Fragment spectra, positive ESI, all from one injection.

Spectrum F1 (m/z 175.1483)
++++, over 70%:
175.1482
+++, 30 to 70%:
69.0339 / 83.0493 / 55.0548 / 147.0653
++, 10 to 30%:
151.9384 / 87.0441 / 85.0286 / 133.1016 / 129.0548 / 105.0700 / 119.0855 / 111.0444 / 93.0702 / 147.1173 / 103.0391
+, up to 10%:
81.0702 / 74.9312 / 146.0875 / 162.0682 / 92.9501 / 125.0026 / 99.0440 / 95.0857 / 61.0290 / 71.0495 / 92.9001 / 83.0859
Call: Ion formula probably C13H19+. Possibly formed in the source. Much of the strong signal is not assigned to this ion. Observed at 199 s.

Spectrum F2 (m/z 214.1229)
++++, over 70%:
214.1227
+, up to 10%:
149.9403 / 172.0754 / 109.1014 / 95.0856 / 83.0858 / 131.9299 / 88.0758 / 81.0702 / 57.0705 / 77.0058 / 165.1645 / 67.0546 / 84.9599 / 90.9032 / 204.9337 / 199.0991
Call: Ion formula probably C14H16NO+. Observed at 195 s.
Peak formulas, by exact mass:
- 214.1227 = precursor
- 172.0754 = C11H10NO+ (loss of C3H6)
- 109.1014 = C8H13+ (loss of C6H3NO)
- 95.0856 = C7H11+ (loss of C7H5NO)
- 88.0758 = C4H10NO+ (loss of C10H6)
- 83.0858 = C6H11+ (loss of C8H5NO)
- 81.0702 = C6H9+ (loss of C8H7NO)
- 67.0546 = C5H7+ (loss of C9H9NO)
- 57.0705 = C4H9+ (loss of C10H7NO)

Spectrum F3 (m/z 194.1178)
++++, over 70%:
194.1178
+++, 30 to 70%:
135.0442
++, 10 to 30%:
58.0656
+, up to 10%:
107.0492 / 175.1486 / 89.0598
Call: C11H16NO2+; most likely C11H16NO2 as [M]+. No structure assigned. Observed at 200 s.
Candidates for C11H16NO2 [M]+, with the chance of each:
- (4-carboxyphenyl)methyl-trimethylazanium, C[N+](C)(C)Cc1ccc(C(=O)O)cc1, p=0.57
- (3-carboxyphenyl)methyl-trimethylazanium, C[N+](C)(C)Cc1cccc(C(=O)O)c1, p=0.06
- other, p=0.37
Peak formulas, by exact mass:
- 194.1178 = precursor
- 135.0442 = C8H7O2+ (loss of C3H9N)
- 107.0492 = C7H7O+ (loss of C4H9NO)
- 58.0656 = C3H8N+ (loss of C8H8O2)

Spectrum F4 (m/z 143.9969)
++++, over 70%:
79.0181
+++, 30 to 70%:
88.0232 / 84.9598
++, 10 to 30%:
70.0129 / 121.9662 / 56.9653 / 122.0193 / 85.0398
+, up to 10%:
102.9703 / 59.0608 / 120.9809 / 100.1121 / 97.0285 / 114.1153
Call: By mass alone: 79.0181 C5H3O+. No confident formula. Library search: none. Observed at 196 s.

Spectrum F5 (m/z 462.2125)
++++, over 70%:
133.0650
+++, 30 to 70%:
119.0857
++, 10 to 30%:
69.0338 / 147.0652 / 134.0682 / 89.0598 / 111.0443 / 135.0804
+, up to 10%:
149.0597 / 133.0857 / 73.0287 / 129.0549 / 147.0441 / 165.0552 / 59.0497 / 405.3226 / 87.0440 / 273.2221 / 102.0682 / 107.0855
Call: C24H32NO8+; most likely C24H28O8 as [M+NH4]+. No structure assigned. Observed at 194 s.
Peak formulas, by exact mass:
- 149.0597 = C9H9O2+
- 147.0652 = C6H11O4+
- 135.0804 = C9H11O+
- 133.0857 = C6H13O3+
- 133.0650 = C9H9O+
- 129.0549 = C6H9O3+
- 119.0857 = C9H11+
- 111.0443 = C6H7O2+
- 89.0598 = C4H9O2+
- 73.0287 = C3H5O2+
- 69.0338 = C4H5O+

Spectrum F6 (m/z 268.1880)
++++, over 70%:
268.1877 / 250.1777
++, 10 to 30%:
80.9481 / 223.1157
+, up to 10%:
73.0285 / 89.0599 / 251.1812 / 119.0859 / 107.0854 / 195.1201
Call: Losses from the precursor: H2O to 250.1777. By mass alone: 89.0599 C4H9O2+, 73.0285 C3H5O2+. Formula candidates: C13H27NNaO3+, score 0.10. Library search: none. Observed at 197 s.

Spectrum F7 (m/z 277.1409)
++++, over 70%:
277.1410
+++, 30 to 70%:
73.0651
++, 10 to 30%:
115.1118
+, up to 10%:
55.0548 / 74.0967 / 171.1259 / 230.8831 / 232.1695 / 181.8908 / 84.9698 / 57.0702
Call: Ion formula probably C14H22NaO4+. Observed at 202 s.
Candidates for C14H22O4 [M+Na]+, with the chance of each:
- C=C1C(=O)OC(CCCCCCCC)C1C(=O)O, p=0.11
- other, p=0.89
Peak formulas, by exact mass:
- 277.1410 = precursor
- 115.1118 = C7H15O+ (loss of C7H7NaO3)
- 73.0651 = C4H9O+
- 55.0548 = C4H7+

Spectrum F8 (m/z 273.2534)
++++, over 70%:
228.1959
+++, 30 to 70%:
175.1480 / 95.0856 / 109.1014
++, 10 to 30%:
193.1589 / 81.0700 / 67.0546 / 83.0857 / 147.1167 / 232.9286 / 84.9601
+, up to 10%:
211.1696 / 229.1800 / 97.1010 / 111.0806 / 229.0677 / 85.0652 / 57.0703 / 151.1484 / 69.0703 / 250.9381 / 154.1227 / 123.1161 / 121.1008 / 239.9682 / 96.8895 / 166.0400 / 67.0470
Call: Losses from the precursor: C2H7N to 228.1959. By mass alone: 97.1010 C7H13+, 95.0856 C7H11+, 85.0652 C5H9O+, 83.0857 C6H11+, 81.0700 C6H9+, 69.0703 C5H9+, 67.0546 C5H7+, 57.0703 C4H9+. Formula candidates: C15H33N2O2+, score 0.16. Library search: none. Observed at 194 s.

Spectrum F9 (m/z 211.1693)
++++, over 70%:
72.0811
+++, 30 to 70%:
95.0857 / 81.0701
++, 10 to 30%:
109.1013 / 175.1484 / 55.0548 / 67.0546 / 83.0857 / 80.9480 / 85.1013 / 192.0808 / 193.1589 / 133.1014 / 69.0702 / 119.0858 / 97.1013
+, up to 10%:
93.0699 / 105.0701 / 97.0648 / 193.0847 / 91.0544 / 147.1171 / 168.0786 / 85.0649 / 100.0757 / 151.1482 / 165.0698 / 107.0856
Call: Ion formula C13H23O2+; adduct and structure open. Observed at 198 s.
Peak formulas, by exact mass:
- 193.1589 = C13H21O+ (loss of H2O)
- 175.1484 = C13H19+ (loss of 2 H2O)
- 151.1482 = C11H19+ (loss of C2H4O2)
- 147.1171 = C11H15+ (loss of C2H8O2)
- 133.1014 = C10H13+ (loss of C3H10O2)
- 109.1013 = C8H13+ (loss of C5H10O2)
- 107.0856 = C8H11+ (loss of C5H12O2)
- 105.0701 = C8H9+ (loss of C5H14O2)
- 97.1013 = C7H13+ (loss of C6H10O2)
- 97.0648 = C6H9O+ (loss of C7H14O)
- 95.0857 = C7H11+ (loss of C6H12O2)
- 93.0699 = C7H9+ (loss of C6H14O2)
- 91.0544 = C7H7+ (loss of C6H16O2)
- 85.1013 = C6H13+ (loss of C7H10O2)
- 85.0649 = C5H9O+ (loss of C8H14O)
- 83.0857 = C6H11+ (loss of C7H12O2)
- 81.0701 = C6H9+ (loss of C7H14O2)
- 69.0702 = C5H9+ (loss of C8H14O2)
- 67.0546 = C5H7+ (loss of C8H16O2)
- 55.0548 = C4H7+ (loss of C9H16O2)

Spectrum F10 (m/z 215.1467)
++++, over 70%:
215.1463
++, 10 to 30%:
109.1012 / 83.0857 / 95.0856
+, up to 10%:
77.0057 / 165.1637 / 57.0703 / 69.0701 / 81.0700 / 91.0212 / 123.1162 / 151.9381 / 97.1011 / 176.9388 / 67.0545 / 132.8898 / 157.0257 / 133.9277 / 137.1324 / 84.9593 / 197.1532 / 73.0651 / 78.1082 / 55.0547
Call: Ion formula probably C12H23OS+. Observed at 193 s.
Peak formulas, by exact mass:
- 215.1463 = precursor
- 165.1637 = C12H21+ (loss of H2OS)
- 137.1324 = C10H17+ (loss of C2H6OS)
- 123.1162 = C9H15+ (loss of C3H8OS)
- 109.1012 = C8H13+ (loss of C4H10OS)
- 97.1011 = C7H13+ (loss of C5H10OS)
- 95.0856 = C7H11+ (loss of C5H12OS)
- 91.0212 = C3H7OS+ (loss of C9H16)
- 83.0857 = C6H11+ (loss of C6H12OS)
- 81.0700 = C6H9+ (loss of C6H14OS)
- 77.0057 = C2H5OS+ (loss of C10H18)
- 73.0651 = C4H9O+ (loss of C8H14S)
- 69.0701 = C5H9+ (loss of C7H14OS)
- 67.0545 = C5H7+ (loss of C7H16OS)
- 57.0703 = C4H9+ (loss of C8H14OS)
- 55.0547 = C4H7+ (loss of C8H16OS)

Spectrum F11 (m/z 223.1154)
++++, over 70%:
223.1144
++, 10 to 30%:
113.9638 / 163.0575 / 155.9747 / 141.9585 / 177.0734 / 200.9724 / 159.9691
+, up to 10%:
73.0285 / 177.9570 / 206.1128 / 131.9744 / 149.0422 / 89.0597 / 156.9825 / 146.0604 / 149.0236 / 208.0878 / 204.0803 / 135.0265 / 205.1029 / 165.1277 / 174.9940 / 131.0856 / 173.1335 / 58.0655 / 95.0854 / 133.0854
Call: Ion formula C13H19OS+; adduct and structure open. A better scan would help confirm this. Observed at 197 s.

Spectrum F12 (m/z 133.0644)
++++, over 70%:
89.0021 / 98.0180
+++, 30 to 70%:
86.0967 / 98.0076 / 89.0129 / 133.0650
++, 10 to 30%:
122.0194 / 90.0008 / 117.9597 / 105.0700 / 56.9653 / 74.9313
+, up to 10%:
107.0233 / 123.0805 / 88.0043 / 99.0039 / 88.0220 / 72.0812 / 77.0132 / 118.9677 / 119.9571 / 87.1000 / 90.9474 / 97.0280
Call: Losses from the precursor: CO to 105.0700. By mass alone: 105.0700 C8H9+, 86.0967 C5H12N+, 72.0812 C4H10N+. No confident formula. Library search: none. Observed at 202 s.

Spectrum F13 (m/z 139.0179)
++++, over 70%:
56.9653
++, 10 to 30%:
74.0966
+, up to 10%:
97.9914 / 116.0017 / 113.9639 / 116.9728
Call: Likely inorganic or metal-containing ion. Observed at 196 s.

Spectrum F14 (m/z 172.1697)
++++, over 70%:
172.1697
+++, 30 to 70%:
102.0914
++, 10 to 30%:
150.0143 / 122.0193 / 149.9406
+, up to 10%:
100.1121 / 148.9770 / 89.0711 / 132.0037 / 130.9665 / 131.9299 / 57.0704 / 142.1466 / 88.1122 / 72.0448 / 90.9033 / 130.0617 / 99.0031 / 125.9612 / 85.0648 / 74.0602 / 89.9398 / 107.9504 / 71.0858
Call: C10H22NO+; most likely C10H21NO as [M+H]+. No structure assigned. Observed at 195 s.

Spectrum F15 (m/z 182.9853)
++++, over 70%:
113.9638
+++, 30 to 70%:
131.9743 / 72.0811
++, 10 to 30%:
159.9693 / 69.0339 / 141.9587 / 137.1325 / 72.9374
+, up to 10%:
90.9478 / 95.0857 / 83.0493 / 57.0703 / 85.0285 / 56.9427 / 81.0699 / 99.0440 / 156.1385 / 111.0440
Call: Likely iron adduct ion: FeC5H7N2O2+. Observed at 194 s.

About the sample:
Source given for the study: environmental samples
MS platform: Q Exactive
Preparation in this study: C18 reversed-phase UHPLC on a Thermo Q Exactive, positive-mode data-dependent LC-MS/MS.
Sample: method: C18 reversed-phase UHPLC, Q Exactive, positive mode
Data set: EMP 500 Metabolomics
Tags: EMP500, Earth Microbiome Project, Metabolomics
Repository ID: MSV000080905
